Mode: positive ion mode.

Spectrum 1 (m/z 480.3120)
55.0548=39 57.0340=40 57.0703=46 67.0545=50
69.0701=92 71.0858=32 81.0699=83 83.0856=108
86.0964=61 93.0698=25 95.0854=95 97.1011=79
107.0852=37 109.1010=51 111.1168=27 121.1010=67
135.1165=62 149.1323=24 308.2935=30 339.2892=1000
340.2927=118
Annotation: Low-mass fragments fit 135.1165 C10H15+, 121.1010 C9H13+, 97.1011 C7H13+, 95.0854 C7H11+, 86.0964 C5H12N+, 83.0856 C6H11+, 81.0699 C6H9+, 69.0701 C5H9+. Tentative formulas, best first: C30H42NO4+ (score 0.18, explains 94%). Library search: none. Observed at 432 s.

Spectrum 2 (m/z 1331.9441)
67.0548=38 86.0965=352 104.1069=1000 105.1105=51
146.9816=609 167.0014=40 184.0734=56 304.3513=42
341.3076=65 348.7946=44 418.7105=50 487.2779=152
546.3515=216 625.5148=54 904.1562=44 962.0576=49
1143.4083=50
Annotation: Low-mass fragments fit 104.1069 C5H14NO+, 86.0965 C5H12N+. Commonly read as 104.1069 (choline), though other structures fit. No formula scored well. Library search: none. Observed at 475 s.

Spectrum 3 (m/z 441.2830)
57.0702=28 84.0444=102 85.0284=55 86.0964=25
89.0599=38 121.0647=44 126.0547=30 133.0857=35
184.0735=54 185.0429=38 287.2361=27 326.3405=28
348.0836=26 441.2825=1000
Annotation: Low-mass fragments fit 133.0857 C6H13O3+, 126.0547 C6H8NO2+, 121.0647 C8H9O+, 89.0599 C4H9O2+, 86.0964 C5H12N+, 85.0284 C4H5O2+, 84.0444 C4H6NO+, 57.0702 C4H9+. Commonly read as 133.0857 (polyethylene glycol unit), 89.0599 (polyethylene glycol unit), 84.0444 (glutamate or glutamine fragment), though other structures fit. No formula scored well. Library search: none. Observed at 465 s.

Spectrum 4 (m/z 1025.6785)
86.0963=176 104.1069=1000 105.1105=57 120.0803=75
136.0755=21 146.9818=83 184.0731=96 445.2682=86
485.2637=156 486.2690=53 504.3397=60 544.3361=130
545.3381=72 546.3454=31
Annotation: Low-mass fragments fit 120.0803 C8H10N+, 104.1069 C5H14NO+, 86.0963 C5H12N+. Commonly read as 104.1069 (choline), though other structures fit. No formula scored well. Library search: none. Observed at 445 s.

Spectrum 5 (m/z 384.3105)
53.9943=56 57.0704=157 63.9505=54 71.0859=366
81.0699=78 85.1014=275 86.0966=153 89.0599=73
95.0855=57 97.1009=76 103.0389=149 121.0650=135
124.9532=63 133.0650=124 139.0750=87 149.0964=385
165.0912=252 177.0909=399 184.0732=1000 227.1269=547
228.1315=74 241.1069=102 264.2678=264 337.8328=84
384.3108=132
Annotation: Low-mass fragments fit 149.0964 C10H13O+, 121.0650 C8H9O+, 103.0389 C4H7O3+, 86.0966 C5H12N+, 85.1014 C6H13+, 81.0699 C6H9+, 71.0859 C5H11+, 57.0704 C4H9+. No formula scored well. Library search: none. Observed at 469 s.

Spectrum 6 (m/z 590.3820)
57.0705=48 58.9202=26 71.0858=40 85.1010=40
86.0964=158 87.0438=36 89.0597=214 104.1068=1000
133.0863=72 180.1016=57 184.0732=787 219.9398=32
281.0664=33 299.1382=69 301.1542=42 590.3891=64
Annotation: Ion C30H57NO8P+, likely [M+H]+ of C30H56NO8P; structure open. Observed at 460 s.

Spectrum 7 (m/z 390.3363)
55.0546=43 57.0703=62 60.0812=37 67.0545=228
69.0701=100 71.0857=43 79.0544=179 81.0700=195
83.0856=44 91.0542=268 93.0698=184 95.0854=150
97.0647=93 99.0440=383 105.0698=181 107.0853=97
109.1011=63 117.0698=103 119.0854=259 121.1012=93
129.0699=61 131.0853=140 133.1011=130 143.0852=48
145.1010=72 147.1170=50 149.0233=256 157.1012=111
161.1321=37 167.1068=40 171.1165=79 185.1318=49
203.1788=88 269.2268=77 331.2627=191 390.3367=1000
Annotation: Precursor loses C3H9N to 331.2627. A weak lead: FA 20:4 ester of choline, C25H44NO2, [M]+. Observed at 430 s.

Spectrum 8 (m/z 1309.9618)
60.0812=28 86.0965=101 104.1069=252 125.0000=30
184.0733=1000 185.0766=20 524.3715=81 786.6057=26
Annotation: Low-mass fragments fit 104.1069 C5H14NO+, 86.0965 C5H12N+. Commonly read as 104.1069 (choline), though other structures fit. No formula scored well. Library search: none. Observed at 473 s.

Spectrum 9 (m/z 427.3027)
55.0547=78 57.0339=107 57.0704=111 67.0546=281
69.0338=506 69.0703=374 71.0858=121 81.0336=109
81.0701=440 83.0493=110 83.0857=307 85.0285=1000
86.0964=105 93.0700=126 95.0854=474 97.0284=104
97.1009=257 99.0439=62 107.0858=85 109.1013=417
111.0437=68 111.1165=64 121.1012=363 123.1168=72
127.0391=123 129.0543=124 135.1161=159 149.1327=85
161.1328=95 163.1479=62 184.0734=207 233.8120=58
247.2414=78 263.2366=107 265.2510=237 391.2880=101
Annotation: Precursor loses C6H10O5 to 265.2510. Low-mass fragments fit 121.1012 C9H13+, 109.1013 C8H13+, 95.0854 C7H11+, 85.0285 C4H5O2+, 83.0857 C6H11+, 81.0701 C6H9+, 69.0703 C5H9+, 69.0338 C4H5O+. No formula scored well. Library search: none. Observed at 476 s.

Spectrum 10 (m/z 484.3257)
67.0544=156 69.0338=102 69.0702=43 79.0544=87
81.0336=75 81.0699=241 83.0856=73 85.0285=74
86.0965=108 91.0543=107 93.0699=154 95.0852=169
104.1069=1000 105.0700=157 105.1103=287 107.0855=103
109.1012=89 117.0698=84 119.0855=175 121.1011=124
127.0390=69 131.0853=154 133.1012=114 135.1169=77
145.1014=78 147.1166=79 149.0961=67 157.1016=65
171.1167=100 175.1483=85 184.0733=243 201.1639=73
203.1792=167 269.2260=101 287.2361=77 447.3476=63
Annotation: Ion formula probably C26H46NO7+. Observed at 450 s.

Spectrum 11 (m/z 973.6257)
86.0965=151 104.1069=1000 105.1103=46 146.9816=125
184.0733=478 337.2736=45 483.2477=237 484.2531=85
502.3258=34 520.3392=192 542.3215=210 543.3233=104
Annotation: Low-mass fragments fit 104.1069 C5H14NO+, 86.0965 C5H12N+. Commonly read as 104.1069 (choline), though other structures fit. No formula scored well. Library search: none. Observed at 429 s.

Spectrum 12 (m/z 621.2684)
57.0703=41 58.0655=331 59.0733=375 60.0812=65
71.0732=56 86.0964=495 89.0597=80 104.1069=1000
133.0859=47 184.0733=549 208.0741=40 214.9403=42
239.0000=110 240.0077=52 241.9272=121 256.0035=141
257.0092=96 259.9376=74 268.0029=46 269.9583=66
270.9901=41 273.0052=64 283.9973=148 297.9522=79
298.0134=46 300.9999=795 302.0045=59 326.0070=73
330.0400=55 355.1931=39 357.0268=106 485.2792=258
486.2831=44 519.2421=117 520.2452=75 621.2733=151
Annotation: Low-mass fragments fit 104.1069 C5H14NO+, 89.0597 C4H9O2+, 86.0964 C5H12N+, 60.0812 C3H10N+, 58.0655 C3H8N+. Commonly read as 104.1069 (choline), though other structures fit. No formula scored well. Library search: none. Observed at 443 s.

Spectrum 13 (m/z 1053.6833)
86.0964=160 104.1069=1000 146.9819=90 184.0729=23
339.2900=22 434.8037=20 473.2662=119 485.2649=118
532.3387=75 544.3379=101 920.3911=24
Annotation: Low-mass fragments fit 104.1069 C5H14NO+, 86.0964 C5H12N+. Commonly read as 104.1069 (choline), though other structures fit. No formula scored well. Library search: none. Observed at 452 s.

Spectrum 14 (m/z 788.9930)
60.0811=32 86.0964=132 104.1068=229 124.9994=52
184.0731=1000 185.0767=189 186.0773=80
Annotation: Low-mass fragments fit 104.1068 C5H14NO+, 86.0964 C5H12N+. Commonly read as 104.1068 (choline), though other structures fit. No formula scored well. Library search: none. Observed at 445 s.

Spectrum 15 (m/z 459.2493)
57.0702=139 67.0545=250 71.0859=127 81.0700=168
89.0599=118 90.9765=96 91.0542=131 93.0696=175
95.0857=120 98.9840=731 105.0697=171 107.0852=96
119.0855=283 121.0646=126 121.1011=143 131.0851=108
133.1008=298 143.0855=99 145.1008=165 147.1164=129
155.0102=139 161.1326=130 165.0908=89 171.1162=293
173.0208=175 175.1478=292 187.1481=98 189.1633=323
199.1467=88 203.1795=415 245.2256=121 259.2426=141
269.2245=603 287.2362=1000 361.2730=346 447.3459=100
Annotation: Precursor loses H3PO4 to 361.2730. A weak lead: LPA 20:4, C23H39O7P, [M+H]+. Observed at 459 s.

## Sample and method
Organism: Homo sapiens
Instrument: Q Exactive
This injection: method: Kinetex 1.3 um C18; dose: dilution factor 1; extract: 80% ethanol; material: serum (NIST SRM 1950)
Study: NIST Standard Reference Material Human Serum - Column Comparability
Keywords: GNPS, NIST, Serum, Chromatography
